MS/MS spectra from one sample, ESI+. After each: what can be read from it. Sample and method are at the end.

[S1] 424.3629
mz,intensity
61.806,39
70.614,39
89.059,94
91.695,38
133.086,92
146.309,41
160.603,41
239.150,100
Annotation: The ion is C22H50NO6+. Elutes at 1291 s. Energy setting: 30.

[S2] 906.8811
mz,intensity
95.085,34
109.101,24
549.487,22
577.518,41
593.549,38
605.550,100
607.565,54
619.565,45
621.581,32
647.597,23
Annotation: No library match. Formula: undetermined. By mass alone: 109.101 C8H13+, 95.085 C7H11+. The spectrum may be mixed. Elutes at 1291 s. Energy setting: 30.

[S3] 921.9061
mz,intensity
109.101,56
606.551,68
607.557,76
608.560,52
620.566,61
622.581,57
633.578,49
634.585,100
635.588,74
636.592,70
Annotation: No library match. Formula: undetermined. By mass alone: 109.101 C8H13+. The spectrum may be mixed. Elutes at 1291 s. Energy setting: 30.

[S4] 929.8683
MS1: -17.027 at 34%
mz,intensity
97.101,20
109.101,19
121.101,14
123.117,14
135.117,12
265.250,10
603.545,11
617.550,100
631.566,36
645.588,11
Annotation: Best ion formula, uncertain: C60H114NO5+. Elutes at 1291 s. Energy setting: 30.

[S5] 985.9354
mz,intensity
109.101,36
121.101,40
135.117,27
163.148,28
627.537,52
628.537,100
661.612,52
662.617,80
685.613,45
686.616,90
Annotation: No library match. Formula: undetermined. By mass alone: 163.148 C12H19+, 135.117 C10H15+, 121.101 C9H13+, 109.101 C8H13+. The spectrum may be mixed. Elutes at 1291 s. Energy setting: 30.

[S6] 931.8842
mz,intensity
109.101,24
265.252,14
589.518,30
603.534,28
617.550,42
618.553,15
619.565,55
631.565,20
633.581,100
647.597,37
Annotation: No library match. Formula: undetermined. By mass alone: 109.101 C8H13+. The spectrum may be mixed. Elutes at 1291 s. Energy setting: 30.

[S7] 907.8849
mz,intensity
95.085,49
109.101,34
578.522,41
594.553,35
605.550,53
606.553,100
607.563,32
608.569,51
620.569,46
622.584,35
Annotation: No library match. Formula: undetermined. By mass alone: 109.101 C8H13+, 95.085 C7H11+. Elutes at 1291 s. Energy setting: 30.

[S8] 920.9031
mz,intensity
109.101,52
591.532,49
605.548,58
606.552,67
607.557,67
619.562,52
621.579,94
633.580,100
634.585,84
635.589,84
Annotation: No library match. Formula: undetermined. By mass alone: 109.101 C8H13+. The spectrum may be mixed. Elutes at 1291 s. Energy setting: 30.

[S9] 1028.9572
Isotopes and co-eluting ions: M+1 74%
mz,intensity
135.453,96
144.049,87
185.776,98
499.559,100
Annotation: Best ion formula, uncertain: C66H126NO6+. Much of the strong signal is not assigned to this ion. Elutes at 1292 s. Energy setting: 30.

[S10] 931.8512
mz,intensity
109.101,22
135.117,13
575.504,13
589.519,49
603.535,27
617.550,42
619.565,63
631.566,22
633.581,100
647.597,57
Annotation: Best ion formula, uncertain: C59H112NO6+. Elutes at 1292 s. Energy setting: 30.

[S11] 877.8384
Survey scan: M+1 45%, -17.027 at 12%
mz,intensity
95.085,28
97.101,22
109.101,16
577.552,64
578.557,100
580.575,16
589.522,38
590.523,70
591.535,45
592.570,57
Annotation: Best ion formula, uncertain: C56H110NO5+. The selected precursor is its M+1 isotope peak. Elutes at 1292 s. Energy setting: 30.

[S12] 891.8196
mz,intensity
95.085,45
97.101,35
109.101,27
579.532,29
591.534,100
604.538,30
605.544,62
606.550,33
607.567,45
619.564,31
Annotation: Best ion formula, uncertain: C56H108NO6+. The spectrum may be mixed. Elutes at 1292 s. Energy setting: 30.

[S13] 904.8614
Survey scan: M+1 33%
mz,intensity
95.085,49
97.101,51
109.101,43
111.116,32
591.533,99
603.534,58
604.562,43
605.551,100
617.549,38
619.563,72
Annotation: Best ion formula, uncertain: C58H112NO5+. The selected precursor is its M+2 isotope peak. Confidence 0.50. Elutes at 1292 s. Energy setting: 30.

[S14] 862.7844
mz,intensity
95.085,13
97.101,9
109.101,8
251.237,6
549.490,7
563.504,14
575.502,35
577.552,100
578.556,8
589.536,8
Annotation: Best ion formula, uncertain: C54H104NO6+. The spectrum may be mixed. Elutes at 1292 s. Energy setting: 30.

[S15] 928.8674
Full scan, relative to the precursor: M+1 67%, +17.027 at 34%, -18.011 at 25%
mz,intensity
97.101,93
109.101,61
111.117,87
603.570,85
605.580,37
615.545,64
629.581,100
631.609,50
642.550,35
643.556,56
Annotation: Best ion formula, uncertain: C60H114NO5+. A better scan would help confirm this. Elutes at 1292 s. Energy setting: 30.

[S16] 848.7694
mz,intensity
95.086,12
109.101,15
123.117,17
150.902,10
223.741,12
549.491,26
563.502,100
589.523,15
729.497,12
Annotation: Best ion formula, uncertain: C53H102NO6+. The spectrum may be mixed. Elutes at 1292 s. Energy setting: 30.
Peak assignments: 95.086 = C7H11+; 109.101 = C8H13+; 123.117 = C9H15+; 563.502 = C36H67O4+

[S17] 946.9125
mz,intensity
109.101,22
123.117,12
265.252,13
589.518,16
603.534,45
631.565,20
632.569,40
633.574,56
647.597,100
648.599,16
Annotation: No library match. Formula: undetermined. By mass alone: 123.117 C9H15+, 109.101 C8H13+. The spectrum may be mixed. Elutes at 1292 s. Energy setting: 30.

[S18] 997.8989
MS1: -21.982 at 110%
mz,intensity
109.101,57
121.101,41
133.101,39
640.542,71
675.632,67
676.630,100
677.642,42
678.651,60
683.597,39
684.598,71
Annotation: Best ion formula, uncertain: C64H118NO6+. The selected precursor is its M+1 isotope peak. Confidence 0.86. Elutes at 1293 s. Energy setting: 30.

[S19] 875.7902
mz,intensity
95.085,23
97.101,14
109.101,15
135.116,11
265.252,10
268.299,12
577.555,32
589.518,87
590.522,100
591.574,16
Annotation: The ion is C55H104NO6+. Class: Glycerolipids. The selected precursor is its M+1 isotope peak. Confidence 0.91. The spectrum may be mixed. Elutes at 1293 s. Energy setting: 30.

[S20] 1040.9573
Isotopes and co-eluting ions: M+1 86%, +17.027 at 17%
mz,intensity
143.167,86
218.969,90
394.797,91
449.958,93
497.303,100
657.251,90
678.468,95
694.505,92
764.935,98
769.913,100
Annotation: Best ion formula, uncertain: C67H126NO6+. Much of the strong signal is not assigned to this ion. Elutes at 1293 s. Energy setting: 30.

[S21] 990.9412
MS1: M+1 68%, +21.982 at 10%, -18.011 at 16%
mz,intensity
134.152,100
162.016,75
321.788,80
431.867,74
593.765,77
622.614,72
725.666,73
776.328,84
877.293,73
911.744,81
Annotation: Best ion formula, uncertain: C63H124NO6+. A better scan would help confirm this. Much of the strong signal is not assigned to this ion. Elutes at 1293 s. Energy setting: 30.

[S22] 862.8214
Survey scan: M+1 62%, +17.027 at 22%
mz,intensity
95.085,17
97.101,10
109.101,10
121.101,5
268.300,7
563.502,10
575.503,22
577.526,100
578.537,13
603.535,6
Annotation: Best ion formula, uncertain: C55H108NO5+. Much of the strong signal is not assigned to this ion. Elutes at 1293 s. Energy setting: 30.

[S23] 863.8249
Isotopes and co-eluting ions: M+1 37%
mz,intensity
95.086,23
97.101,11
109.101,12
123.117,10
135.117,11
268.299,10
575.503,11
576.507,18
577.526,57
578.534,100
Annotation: Best ion formula, uncertain: C55H108NO5+. The selected precursor is its M+1 isotope peak. Elutes at 1293 s. Energy setting: 30.

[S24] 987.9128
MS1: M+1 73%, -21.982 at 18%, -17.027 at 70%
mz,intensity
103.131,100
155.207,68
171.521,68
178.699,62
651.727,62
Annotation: Best ion formula, uncertain: C63H120NO6+. The selected precursor is its M+1 isotope peak. Elutes at 1293 s. Energy setting: 30.

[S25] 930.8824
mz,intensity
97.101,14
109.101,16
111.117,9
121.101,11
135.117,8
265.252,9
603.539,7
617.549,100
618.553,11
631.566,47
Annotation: Best ion formula, uncertain: C60H116NO5+. Confidence 0.58. The spectrum may be mixed. Elutes at 1293 s. Energy setting: 30.
Peak assignments: 97.101 = C7H13+; 109.101 = C8H13+; 111.117 = C8H15+; 121.101 = C9H13+; 135.117 = C10H15+; 265.252 = C18H33O+; 617.549 = C40H73O4+; 631.566 = C41H75O4+

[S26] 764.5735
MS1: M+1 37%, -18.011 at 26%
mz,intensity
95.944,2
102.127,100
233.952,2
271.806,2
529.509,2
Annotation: Best ion formula, uncertain: C37H82NO14+. This ion alone may not settle the call. Confidence 0.52. Elutes at 1294 s. Energy setting: 30.
Peak assignments: 102.127 = C6H16N+

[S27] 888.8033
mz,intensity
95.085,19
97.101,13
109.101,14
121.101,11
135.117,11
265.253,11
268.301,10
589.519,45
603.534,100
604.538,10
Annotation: Best ion formula, uncertain: C56H106NO6+. The spectrum may be mixed. Elutes at 1294 s. Energy setting: 30.
Peak assignments: 95.085 = C7H11+; 97.101 = C7H13+; 109.101 = C8H13+; 121.101 = C9H13+; 135.117 = C10H15+; 265.253 = C18H33O+; 589.519 = C38H69O4+; 603.534 = C39H71O4+

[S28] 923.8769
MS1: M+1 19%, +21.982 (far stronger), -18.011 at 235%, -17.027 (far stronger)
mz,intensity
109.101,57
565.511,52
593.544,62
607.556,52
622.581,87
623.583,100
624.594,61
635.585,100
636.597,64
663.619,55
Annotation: Best ion formula, uncertain: C57H115N2O6+. This ion alone may not settle the call. Elutes at 1294 s. Energy setting: 30.

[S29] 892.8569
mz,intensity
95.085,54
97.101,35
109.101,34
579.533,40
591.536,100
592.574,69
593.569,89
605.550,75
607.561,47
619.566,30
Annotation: Best ion formula, uncertain: C57H112NO5+. The selected precursor is its M+2 isotope peak. Confidence 0.90. The spectrum may be mixed. Elutes at 1294 s. Energy setting: 30.

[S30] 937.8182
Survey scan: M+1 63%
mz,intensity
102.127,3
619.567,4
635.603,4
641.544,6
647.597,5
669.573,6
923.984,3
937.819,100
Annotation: The ion is C59H110NaO6+. This ion alone may not settle the call. Elutes at 1294 s. Energy setting: 30.

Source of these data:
Species: Caenorhabditis elegans
Instrument: Thermo Orbitrap ID-X Tribrid
Run details: time: day 1 adult; material: whole worms (day 1 adults); method: positive mode lipidomics, C18; medium: NGM plates with OP50, 51 mM NaCl; genotype: wild type; chromatography: Reversed phase; Thermo Accucore Vanquish C18+ UHPLC (100 x 2.1mm, 1.5um)
Project: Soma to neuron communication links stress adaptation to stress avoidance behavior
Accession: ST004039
